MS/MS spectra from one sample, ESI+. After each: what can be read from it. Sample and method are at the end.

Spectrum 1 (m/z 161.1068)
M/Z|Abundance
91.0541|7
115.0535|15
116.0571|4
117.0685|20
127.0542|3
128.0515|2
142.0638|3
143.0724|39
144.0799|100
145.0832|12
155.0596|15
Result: Likely Tryptamine, NCCc1c[nH]c2ccccc12 (C10H12N2, [M+H]+). Likely class: Indoles and derivatives. (p = 0.83). It comes off at 196 s.
Structure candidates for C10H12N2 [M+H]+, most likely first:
- 83% Tryptamine, NCCc1c[nH]c2ccccc12
- 17% other
Annotated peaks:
- 91.0541 C7H7+ (loss of C3H6N2)
- 115.0535 C9H7+ (loss of CH6N2)
- 117.0685 C9H9+ (loss of CH4N2)
- 143.0724 C10H9N+•
- 144.0799 C10H10N+ (loss of NH3)

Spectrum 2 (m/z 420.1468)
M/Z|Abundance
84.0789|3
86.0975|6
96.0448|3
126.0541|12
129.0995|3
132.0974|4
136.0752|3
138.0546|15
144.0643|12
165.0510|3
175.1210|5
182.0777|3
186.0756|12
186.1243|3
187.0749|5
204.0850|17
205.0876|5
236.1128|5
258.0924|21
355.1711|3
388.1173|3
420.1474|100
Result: Best ion formula, uncertain: C15H27NNaO11+. (p = 0.56). It comes off at 39 s.
Structure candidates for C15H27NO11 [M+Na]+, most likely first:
- 16% COC1OC(CO)C(O)C(OC2OC(CO)C(O)C(O)C2O)C1NC(C)=O
- 6% beta-Galp-(1->4)-GlcpNAc-OMe, COC1OC(CO)C(OC2OC(CO)C(O)C(O)C2O)C(O)C1NC(C)=O
- 5% COCC1OC(O)C(NC(C)=O)C(OC2OC(CO)C(O)C(O)C2O)C1O
- 4% COCC1OC(O)C(NC(C)=O)C(O)C1OC1OC(CO)C(O)C(O)C1O
- 69% other
Annotated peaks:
- 96.0448 C5H6NO+
- 126.0541 C6H8NO2+
- 136.0752 C8H10NO+
- 138.0546 C7H8NO2+
- 144.0643 C6H10NO3+
- 165.0510 C7H10NaO3+
- 182.0777 C7H13NNaO3+
- 186.0756 C8H12NO4+
- 186.1243 C11H17NNa+
- 187.0749 C12H11O2+
- 236.1128 C9H18NO6+
- 258.0924 C9H17NNaO6+
- 388.1173 C14H23NNaO10+ (loss of CH4O)
- 420.1474 precursor

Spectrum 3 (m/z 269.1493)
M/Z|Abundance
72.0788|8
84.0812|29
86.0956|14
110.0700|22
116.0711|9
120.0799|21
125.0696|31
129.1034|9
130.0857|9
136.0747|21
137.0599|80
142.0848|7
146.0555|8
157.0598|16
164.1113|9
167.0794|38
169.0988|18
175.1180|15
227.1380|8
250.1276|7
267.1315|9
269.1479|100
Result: Likely formula C13H20N2O4 ([M+H]+, ion C13H21N2O4+). (p = 0.84). It comes off at 203 s.
Annotated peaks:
- 84.0812 C5H10N+
- 86.0956 C5H12N+
- 116.0711 C5H10NO2+
- 120.0799 C8H10N+
- 125.0696 C6H9N2O+
- 130.0857 C6H12NO2+
- 136.0747 C8H10NO+
- 137.0599 C8H9O2+
- 142.0848 C7H12NO2+
- 157.0598 C6H9N2O3+
- 227.1380 C11H19N2O3+ (loss of C2H2O)
- 269.1479 precursor

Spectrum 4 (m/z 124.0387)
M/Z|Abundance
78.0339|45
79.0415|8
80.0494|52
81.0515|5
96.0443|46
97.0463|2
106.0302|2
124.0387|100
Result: Likely nicotinic acid, O=C(O)c1cccnc1 (C6H5NO2, [M+H]+). (p = 0.89). It comes off at 22 s.
Structure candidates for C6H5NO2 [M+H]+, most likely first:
- 89% nicotinic acid, O=C(O)c1cccnc1
- 11% other
Annotated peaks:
- 78.0339 C5H4N+ (loss of CH2O2)
- 79.0415 C5H5N+•
- 80.0494 C5H6N+ (loss of CO2)
- 96.0443 C5H6NO+ (loss of CO)
- 124.0387 precursor

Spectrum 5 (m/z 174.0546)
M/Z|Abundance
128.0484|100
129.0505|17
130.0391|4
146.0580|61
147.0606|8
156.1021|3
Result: [M+H]+ of C10H7NO2; best candidate, uncertain: 2-quinolinecarboxylic acid, O=C(O)c1ccc2ccccc2n1. This scan alone may not settle the call. (p = 0.59). It comes off at 206 s.
Structure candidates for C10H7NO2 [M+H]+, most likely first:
- 59% 2-quinolinecarboxylic acid, O=C(O)c1ccc2ccccc2n1
- 41% other
Annotated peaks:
- 128.0484 C9H6N+ (loss of CH2O2)

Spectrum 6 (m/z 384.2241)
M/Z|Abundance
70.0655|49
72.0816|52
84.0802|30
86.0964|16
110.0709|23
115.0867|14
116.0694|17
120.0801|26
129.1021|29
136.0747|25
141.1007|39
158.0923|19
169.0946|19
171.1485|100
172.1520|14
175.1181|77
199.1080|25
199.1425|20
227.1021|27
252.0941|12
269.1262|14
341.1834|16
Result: Low-mass fragments fit 120.0801 C8H10N+, 116.0694 C5H10NO2+, 115.0867 C5H11N2O+, 86.0964 C5H12N+, 84.0802 C5H10N+, 72.0816 C4H10N+, 70.0655 C4H8N+. Possible markers: 120.0801 (phenylalanine immonium), 86.0964 (leucine or isoleucine immonium), 84.0802 (lysine or pipecolate immonium). Formula: undetermined. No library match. It comes off at 207 s.

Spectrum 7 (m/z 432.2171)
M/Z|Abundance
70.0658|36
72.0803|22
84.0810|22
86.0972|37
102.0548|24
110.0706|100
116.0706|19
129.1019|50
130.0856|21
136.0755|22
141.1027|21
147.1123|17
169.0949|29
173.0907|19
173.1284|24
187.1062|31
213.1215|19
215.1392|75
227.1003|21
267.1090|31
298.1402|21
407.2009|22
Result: Low-mass fragments fit 141.1027 C7H13N2O+, 116.0706 C5H10NO2+, 102.0548 C4H8NO2+, 86.0972 C5H12N+, 84.0810 C5H10N+, 72.0803 C4H10N+, 70.0658 C4H8N+. Possible markers: 86.0972 (leucine or isoleucine immonium), 84.0810 (lysine or pipecolate immonium), 70.0658 (proline immonium). Formula: undetermined. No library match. It comes off at 212 s.

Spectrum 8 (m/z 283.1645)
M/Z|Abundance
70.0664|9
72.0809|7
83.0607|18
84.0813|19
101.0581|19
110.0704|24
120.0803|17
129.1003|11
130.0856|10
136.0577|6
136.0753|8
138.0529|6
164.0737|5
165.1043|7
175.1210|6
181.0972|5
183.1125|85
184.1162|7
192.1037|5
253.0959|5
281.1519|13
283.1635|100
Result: Formula candidates: C14H23N2O4+ (score 0.73, explains 48%). If right, neutral C14H22N2O4, [M+H]+. If C14H23N2O4+: fragments: 183.1125 C9H15N2O2+, 181.0972 C9H13N2O2+, 136.0753 C8H10NO+, 130.0856 C6H12NO2+, 120.0803 C8H10N+, 84.0813 C5H10N+, 83.0607 C4H7N2+, 72.0809 C4H10N+. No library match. It comes off at 205 s.

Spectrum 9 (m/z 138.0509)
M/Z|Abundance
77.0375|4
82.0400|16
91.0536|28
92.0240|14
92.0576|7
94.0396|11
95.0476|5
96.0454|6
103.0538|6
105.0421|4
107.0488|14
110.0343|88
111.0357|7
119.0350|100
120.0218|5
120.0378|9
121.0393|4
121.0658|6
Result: Low-mass fragments fit 91.0536 C7H7+. Possible markers: 91.0536 (benzyl or tropylium). Formula: undetermined. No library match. It comes off at 34 s.

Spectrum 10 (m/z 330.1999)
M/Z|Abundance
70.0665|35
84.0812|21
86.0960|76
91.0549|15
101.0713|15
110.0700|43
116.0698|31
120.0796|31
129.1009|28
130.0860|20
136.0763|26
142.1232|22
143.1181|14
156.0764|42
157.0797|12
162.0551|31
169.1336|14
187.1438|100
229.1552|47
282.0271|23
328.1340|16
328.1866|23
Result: Best ion formula, uncertain: C15H28N3O5+. (p = 0.73). It comes off at 213 s.
Structure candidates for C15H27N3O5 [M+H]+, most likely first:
- 6% Thr-Ile-Pro, CCC(C)C(NC(=O)C(N)C(C)O)C(=O)N1CCCC1C(=O)O
- 5% Thr-Leu-Pro, CC(C)CC(NC(=O)C(N)C(C)O)C(=O)N1CCCC1C(=O)O
- 89% other
Annotated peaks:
- 84.0812 C5H10N+
- 86.0960 C5H12N+
- 91.0549 C7H7+
- 101.0713 C4H9N2O+
- 110.0700 C5H8N3+
- 116.0698 C5H10NO2+
- 120.0796 C8H10N+
- 129.1009 C6H13N2O+
- 130.0860 C6H12NO2+
- 136.0763 C8H10NO+
- 142.1232 C8H16NO+
- 143.1181 C7H15N2O+
- 156.0764 C6H10N3O2+
- 162.0551 C9H8NO2+
- 169.1336 C9H17N2O+
- 187.1438 C9H19N2O2+
- 229.1552 C11H21N2O3+

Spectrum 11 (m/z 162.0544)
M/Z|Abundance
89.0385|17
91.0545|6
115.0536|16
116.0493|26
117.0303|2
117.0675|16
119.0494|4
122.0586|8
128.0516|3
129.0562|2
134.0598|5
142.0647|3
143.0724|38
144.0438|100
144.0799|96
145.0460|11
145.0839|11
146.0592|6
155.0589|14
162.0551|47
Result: Likely formula C9H7NO2 ([M+H]+, ion C9H8NO2+). It comes off at 201 s.

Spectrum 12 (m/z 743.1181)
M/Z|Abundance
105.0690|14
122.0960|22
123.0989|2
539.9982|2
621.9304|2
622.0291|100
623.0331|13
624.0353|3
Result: Low-mass fragments fit 122.0960 C8H12N+, 105.0690 C8H9+. Formula: undetermined. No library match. It comes off at 101 s.

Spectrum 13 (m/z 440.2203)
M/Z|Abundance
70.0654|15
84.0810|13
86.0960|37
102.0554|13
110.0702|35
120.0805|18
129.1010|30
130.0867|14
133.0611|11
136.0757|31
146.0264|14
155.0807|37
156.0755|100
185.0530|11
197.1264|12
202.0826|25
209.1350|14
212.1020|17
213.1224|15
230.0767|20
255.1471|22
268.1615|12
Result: Low-mass fragments fit 136.0757 C8H10NO+, 130.0867 C6H12NO2+, 120.0805 C8H10N+, 102.0554 C4H8NO2+, 86.0960 C5H12N+, 84.0810 C5H10N+, 70.0654 C4H8N+. Possible markers: 136.0757 (tyrosine immonium), 120.0805 (phenylalanine immonium). Formula candidates: C21H34N3O5S+ (score 0.11, explains 96%). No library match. It comes off at 214 s.

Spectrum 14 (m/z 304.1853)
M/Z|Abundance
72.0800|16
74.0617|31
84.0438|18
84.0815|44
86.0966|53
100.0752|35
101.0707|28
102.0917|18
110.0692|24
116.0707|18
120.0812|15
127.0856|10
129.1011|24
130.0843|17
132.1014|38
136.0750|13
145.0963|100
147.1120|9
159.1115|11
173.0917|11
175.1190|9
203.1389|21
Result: Likely formula C13H25N3O5 ([M+H]+, ion C13H26N3O5+). (p = 0.86). It comes off at 201 s.
Structure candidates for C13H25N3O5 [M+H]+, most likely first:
- 10% Thr-Ala-Leu, CC(C)CC(NC(=O)C(C)NC(=O)C(N)C(C)O)C(=O)O
- 10% Thr-Ala-Ile, CCC(C)C(NC(=O)C(C)NC(=O)C(N)C(C)O)C(=O)O
- 80% other
Annotated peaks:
- 72.0800 C4H10N+
- 84.0438 C4H6NO+
- 84.0815 C5H10N+
- 86.0966 C5H12N+
- 100.0752 C5H10NO+
- 101.0707 C4H9N2O+
- 102.0917 C5H12NO+
- 116.0707 C5H10NO2+
- 120.0812 C8H10N+
- 127.0856 C6H11N2O+
- 129.1011 C6H13N2O+
- 132.1014 C6H14NO2+
- 136.0750 C8H10NO+
- 145.0963 C6H13N2O2+
- 147.1120 C6H15N2O2+
- 159.1115 C7H15N2O2+
- 173.0917 C7H13N2O3+
- 203.1389 C9H19N2O3+

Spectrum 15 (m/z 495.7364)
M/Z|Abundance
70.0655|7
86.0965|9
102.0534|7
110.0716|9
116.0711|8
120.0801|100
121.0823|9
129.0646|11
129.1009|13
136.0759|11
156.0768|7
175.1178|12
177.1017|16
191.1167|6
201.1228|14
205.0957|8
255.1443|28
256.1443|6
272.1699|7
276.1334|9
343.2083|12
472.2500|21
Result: Low-mass fragments fit 136.0759 C8H10NO+, 120.0801 C8H10N+, 116.0711 C5H10NO2+, 102.0534 C4H8NO2+, 86.0965 C5H12N+, 70.0655 C4H8N+. Possible markers: 120.0801 (phenylalanine immonium). Formula: undetermined. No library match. It comes off at 215 s.

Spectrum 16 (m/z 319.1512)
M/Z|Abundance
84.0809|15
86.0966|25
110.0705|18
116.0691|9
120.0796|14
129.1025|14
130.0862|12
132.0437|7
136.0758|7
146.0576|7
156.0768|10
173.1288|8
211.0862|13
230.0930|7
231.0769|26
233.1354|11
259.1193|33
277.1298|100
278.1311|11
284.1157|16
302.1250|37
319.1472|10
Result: Neutral losses: NH3 to 302.1250. Formula candidates: C14H19N6O3+ (score 0.66, explains 91%). If right, neutral C14H18N6O3, [M+H]+. If C14H19N6O3+: peaks explained: 302.1250 C14H16N5O3+, 277.1298 C13H17N4O3+, 259.1193 C13H15N4O2+, 231.0769 C12H11N2O3+, 230.0930 C12H12N3O2+, 156.0768 C6H10N3O2+, 136.0758 C8H10NO+, 132.0437 C8H6NO+, 130.0862 C6H12NO2+, 129.1025 C6H13N2O+, 120.0796 C8H10N+, 110.0705 C5H8N3+, 86.0966 C5H12N+, 84.0809 C5H10N+. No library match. It comes off at 215 s.

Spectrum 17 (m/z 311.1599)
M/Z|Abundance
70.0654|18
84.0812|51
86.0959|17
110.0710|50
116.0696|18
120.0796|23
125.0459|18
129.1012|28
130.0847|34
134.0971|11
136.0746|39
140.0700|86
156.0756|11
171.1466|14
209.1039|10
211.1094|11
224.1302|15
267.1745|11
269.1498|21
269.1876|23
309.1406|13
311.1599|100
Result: Best ion formula, uncertain: C15H23N2O5+. This scan alone may not settle the call. (p = 0.72). It comes off at 206 s.
Annotated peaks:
- 70.0654 C4H8N+
- 84.0812 C5H10N+
- 86.0959 C5H12N+
- 116.0696 C5H10NO2+
- 120.0796 C8H10N+
- 125.0459 C6H7NO2+•
- 129.1012 C6H13N2O+
- 130.0847 C6H12NO2+
- 134.0971 C9H12N+
- 136.0746 C8H10NO+
- 140.0700 C7H10NO2+
- 209.1039 C11H15NO3+•
- 269.1498 C13H21N2O4+ (loss of C2H2O)
- 311.1599 precursor

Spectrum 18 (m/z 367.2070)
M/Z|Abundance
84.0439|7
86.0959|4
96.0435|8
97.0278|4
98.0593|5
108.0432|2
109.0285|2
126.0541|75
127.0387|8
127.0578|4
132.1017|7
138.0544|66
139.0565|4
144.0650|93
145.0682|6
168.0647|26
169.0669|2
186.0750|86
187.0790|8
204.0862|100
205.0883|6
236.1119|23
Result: Low-mass fragments fit 144.0650 C6H10NO3+, 84.0439 C4H6NO+. Formula candidates: C15H31N2O8+ (score 0.25, explains 86%). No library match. It comes off at 34 s.

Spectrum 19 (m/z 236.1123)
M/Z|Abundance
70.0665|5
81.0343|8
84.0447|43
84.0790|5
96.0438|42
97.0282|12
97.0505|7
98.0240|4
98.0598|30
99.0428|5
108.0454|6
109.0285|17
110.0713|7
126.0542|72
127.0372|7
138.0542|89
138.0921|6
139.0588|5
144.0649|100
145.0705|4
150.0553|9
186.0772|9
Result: [M+H]+ of C9H17NO6; best candidate, uncertain: Methyl 2-acetamido-2-deoxy-glucopyranoside, COC1OC(CO)C(O)C(O)C1NC(C)=O. Likely class: Organooxygen compounds. (p = 0.53). It comes off at 32 s.
Structure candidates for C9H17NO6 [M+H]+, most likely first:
- 53% Methyl 2-acetamido-2-deoxy-glucopyranoside, COC1OC(CO)C(O)C(O)C1NC(C)=O
- 12% COC1C(O)C(CO)OC(O)C1NC(C)=O
- 35% other
Annotated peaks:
- 81.0343 C5H5O+
- 84.0447 C4H6NO+
- 96.0438 C5H6NO+
- 97.0282 C5H5O2+
- 98.0598 C5H8NO+
- 99.0428 C5H7O2+
- 109.0285 C6H5O2+
- 126.0542 C6H8NO2+
- 138.0542 C7H8NO2+ (loss of C2H10O4)
- 144.0649 C6H10NO3+ (loss of C3H8O3)
- 150.0553 C8H8NO2+ (loss of CH10O4)

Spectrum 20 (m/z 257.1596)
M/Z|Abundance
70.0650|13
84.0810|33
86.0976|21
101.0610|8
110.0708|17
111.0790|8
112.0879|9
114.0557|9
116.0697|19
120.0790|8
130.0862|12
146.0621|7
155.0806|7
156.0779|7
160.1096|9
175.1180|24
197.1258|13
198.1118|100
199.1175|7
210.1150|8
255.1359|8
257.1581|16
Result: Low-mass fragments fit 116.0697 C5H10NO2+, 114.0557 C5H8NO2+, 84.0810 C5H10N+, 70.0650 C4H8N+. Possible markers: 84.0810 (lysine or pipecolate immonium). Formula candidates: C11H21N4O3+ (score 0.14, explains 74%). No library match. It comes off at 197 s.

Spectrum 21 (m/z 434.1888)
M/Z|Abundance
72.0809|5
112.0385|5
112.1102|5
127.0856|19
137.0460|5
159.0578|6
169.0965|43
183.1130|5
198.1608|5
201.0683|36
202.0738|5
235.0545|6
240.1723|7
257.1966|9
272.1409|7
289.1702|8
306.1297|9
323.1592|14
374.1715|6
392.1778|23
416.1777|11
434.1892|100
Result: Likely formula C17H31N5O4S2 ([M+H]+, ion C17H32N5O4S2+). This scan alone may not settle the call. (p = 0.81). It comes off at 108 s.
Annotated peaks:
- 72.0809 C4H10N+
- 112.0385 C5H6NO2+
- 127.0856 C6H11N2O+
- 137.0460 C5H5N4O+
- 159.0578 C6H11N2OS+
- 169.0965 C8H13N2O2+
- 183.1130 C9H15N2O2+
- 257.1966 C12H25N4O2+
- 272.1409 C12H22N3O2S+
- 306.1297 C12H24N3O2S2+
- 392.1778 C15H30N5O3S2+ (loss of C2H2O)
- 416.1777 C17H30N5O3S2+ (loss of H2O)
- 434.1892 precursor

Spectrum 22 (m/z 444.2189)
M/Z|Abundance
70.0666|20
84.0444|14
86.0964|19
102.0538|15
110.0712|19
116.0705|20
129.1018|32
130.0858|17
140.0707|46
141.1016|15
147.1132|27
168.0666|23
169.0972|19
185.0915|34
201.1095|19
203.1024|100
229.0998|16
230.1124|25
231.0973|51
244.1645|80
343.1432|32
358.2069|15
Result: Low-mass fragments fit 140.0707 C7H10NO2+, 116.0705 C5H10NO2+, 102.0538 C4H8NO2+, 86.0964 C5H12N+, 84.0444 C4H6NO+. Possible markers: 86.0964 (leucine or isoleucine immonium). Formula: undetermined. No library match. It comes off at 203 s.

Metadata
Organism or sample type: Rattus norvegicus
Instrument: impact
Preparation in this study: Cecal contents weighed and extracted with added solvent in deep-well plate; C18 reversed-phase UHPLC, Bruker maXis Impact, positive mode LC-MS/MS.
This injection: material: cecal content; method: C18 reversed-phase UHPLC, positive mode, Bruker maXis Impact
